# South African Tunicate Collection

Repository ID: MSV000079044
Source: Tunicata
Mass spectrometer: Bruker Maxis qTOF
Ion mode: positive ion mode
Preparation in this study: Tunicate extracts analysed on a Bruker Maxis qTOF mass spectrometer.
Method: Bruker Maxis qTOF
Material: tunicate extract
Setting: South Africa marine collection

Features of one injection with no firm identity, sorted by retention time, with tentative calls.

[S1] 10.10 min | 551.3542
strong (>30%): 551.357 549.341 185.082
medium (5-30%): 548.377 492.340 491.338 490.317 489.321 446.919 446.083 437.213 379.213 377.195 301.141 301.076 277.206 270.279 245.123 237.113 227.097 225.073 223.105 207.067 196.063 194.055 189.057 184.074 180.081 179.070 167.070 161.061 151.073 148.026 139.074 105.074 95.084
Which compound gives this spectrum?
Ion formula probably C29H52NaO8+. This spectrum alone may not be enough to confirm it. Confidence 0.54.
Fragment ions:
- 139.074 = C6H12NaO2+
- 151.073 = C7H12NaO2+
- 161.061 = C10H9O2+
- 167.070 = C9H11O3+
- 179.070 = C10H11O3+
- 185.082 = C9H13O4+
- 207.067 = C11H11O4+
- 225.073 = C9H14NaO5+
- 237.113 = C13H17O4+
- 377.195 = C19H30NaO6+
- 379.213 = C19H32NaO6+
- 437.213 = C21H34NaO8+
- 551.357 = C29H52NaO8+ (precursor)

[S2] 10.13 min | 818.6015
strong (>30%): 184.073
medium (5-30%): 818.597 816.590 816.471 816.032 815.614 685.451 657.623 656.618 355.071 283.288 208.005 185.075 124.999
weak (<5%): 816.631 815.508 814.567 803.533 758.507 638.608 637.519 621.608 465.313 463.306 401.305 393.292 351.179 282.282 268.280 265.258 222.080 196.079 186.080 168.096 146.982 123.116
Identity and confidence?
Probably PC O-40:7, C48H84NO7P, as [M+H]+. Confidence 0.75.
Fragment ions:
- 123.116 = C9H15+
- 124.999 = C2H6O4P+
- 184.073 = C5H15NO4P+
- 401.305 = C26H41O3+
- 657.623 = C44H81O3+

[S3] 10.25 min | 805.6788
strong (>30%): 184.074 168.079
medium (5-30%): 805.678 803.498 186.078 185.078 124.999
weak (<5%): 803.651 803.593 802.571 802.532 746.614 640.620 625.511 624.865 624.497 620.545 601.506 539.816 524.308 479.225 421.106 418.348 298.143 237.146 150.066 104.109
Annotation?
Ion formula probably C45H94N2O7P+. Confidence 0.75.
Fragment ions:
- 168.079 = C5H15NO3P+
- 184.074 = C5H15NO4P+
- 624.497 = C33H71NO7P+
- 805.678 = C45H94N2O7P+ (precursor)

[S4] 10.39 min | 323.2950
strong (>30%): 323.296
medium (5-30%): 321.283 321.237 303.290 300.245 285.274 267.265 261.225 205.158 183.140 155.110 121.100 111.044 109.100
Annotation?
Ion formula probably C21H39O2+. This scan alone may not settle the call.

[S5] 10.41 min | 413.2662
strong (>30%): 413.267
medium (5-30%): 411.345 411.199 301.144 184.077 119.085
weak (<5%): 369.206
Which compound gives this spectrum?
Tentatively Diisooctyl phthalate, CC(C)CCCCCOC(=O)c1ccccc1C(=O)OCCCCCC(C)C or a related isomer (C24H38O4, [M+Na]+). Likely class: Benzene and substituted derivatives. Confidence 0.52.
Fragment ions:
- 119.085 = C9H11+
- 301.144 = C16H22NaO4+
- 369.206 = C21H30NaO4+
- 413.267 = C24H38NaO4+ (precursor)
Structure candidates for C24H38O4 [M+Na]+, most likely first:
- Diisooctyl phthalate, CC(C)CCCCCOC(=O)c1ccccc1C(=O)OCCCCCC(C)C (0.52)
- Dioctyl Phthalate, CCCCCCCCOC(=O)c1ccccc1C(=O)OCCCCCCCC (0.05)
- CCCCCCC(C)OC(=O)c1ccccc1C(=O)OC(C)CCCCCC (0.05)
- not listed (0.38)

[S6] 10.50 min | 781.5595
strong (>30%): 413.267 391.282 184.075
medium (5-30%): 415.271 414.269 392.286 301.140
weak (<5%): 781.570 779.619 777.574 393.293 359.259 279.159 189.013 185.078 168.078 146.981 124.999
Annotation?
Ion formula probably C44H79NO8P+. Likely class: Glycerophospholipids. The selected precursor is its M+1 isotope peak. Confidence 0.88.

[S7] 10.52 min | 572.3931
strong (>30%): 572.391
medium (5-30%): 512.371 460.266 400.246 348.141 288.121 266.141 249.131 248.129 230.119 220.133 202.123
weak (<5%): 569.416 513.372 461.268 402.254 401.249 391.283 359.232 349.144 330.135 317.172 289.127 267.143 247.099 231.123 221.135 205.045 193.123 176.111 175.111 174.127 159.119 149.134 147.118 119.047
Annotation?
Losses from the precursor: C2H4O2 to 512.371. By mass alone: 147.118 C11H15+.

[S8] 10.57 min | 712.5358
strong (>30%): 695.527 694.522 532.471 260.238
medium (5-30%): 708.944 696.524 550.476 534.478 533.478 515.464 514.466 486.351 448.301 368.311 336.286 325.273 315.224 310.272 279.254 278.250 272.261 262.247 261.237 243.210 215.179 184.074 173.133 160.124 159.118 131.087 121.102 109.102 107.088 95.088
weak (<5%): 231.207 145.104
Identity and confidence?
A weak lead: HexCer 34:3;O3, C40H73NO9, [M+H]+. Confidence 0.65.
Fragment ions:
- 109.102 = C8H13+
- 121.102 = C9H13+
- 159.118 = C12H15+
- 173.133 = C13H17+
- 215.179 = C16H23+
- 243.210 = C18H27+
- 260.238 = C18H30N+
- 272.261 = C16H34NO2+
- 278.250 = C18H32NO+
- 310.272 = C19H36NO2+
- 325.273 = C20H37O3+
- 514.466 = C34H60NO2+
- 533.478 = C31H65O6+
- 694.522 = C40H72NO8+

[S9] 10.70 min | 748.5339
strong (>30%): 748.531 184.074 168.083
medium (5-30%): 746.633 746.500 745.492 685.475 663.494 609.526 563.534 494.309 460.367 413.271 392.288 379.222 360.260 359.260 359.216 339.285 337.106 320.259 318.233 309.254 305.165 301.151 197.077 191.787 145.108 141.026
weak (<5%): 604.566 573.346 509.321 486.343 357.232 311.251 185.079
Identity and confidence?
Ion formula probably C43H75NO7P+.
Fragment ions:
- 184.074 = C5H15NO4P+
- 309.254 = C16H38O3P+
- 320.259 = C20H34NO2+
- 359.260 = C23H35O3+
- 413.271 = C26H37O4+
- 609.526 = C41H69O3+
- 748.531 = C43H75NO7P+ (precursor)

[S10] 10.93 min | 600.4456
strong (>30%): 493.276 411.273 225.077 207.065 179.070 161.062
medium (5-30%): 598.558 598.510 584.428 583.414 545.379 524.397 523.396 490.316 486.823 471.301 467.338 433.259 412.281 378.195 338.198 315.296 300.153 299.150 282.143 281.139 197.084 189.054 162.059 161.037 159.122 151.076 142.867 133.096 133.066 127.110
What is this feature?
Ion C33H62NO8+, likely [M+NH4]+ of C33H58O8; structure open. Another ion of the same compound would help confirm this. Confidence 0.73.
Fragment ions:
- 133.066 = C9H9O+
- 151.076 = C9H11O2+
- 179.070 = C10H11O3+
- 189.054 = C11H9O3+
- 207.065 = C11H11O4+
- 225.077 = C11H13O5+
- 281.139 = C15H21O5+
- 299.150 = C15H23O6+
- 411.273 = C23H39O6+
- 467.338 = C27H47O6+
- 523.396 = C31H55O6+
- 524.397 = C30H54NO6+

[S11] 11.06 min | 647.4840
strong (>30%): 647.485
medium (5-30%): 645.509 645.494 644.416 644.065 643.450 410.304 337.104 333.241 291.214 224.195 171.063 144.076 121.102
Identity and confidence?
By mass alone: 144.076 C5H10N3O2+, 121.102 C9H13+.

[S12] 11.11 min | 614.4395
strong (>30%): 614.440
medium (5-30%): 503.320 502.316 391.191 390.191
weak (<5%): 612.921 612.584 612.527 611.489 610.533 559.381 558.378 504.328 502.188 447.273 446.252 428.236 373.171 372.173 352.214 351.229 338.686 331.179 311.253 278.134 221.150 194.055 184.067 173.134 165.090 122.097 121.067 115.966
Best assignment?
Losses from the precursor: C4H8 to 558.378. By mass alone: 122.097 C8H12N+.

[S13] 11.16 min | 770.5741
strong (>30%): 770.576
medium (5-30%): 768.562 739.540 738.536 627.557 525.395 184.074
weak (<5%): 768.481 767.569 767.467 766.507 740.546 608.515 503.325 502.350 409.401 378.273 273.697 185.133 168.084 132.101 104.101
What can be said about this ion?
Ion formula probably C43H81NO8P+. This scan alone may not settle the call.

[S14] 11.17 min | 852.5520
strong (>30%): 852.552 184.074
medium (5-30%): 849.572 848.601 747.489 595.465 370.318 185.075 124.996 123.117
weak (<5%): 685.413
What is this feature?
Ion formula probably C48H80NNaO8P+. This scan alone may not settle the call. Confidence 0.70.
Fragment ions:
- 123.117 = C9H15+
- 747.489 = C41H73NaO8P+
- 852.552 = C48H80NNaO8P+ (precursor)

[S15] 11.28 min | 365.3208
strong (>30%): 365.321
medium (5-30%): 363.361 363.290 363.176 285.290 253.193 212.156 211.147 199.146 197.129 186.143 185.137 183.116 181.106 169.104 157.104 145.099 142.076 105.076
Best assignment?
Ion formula probably C27H41+. This scan alone may not settle the call.

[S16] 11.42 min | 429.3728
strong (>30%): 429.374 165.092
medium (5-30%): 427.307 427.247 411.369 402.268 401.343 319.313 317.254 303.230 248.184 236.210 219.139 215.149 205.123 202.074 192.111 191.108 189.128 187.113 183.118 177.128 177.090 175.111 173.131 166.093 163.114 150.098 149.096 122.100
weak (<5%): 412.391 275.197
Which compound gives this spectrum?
The ion is C29H49O2+.
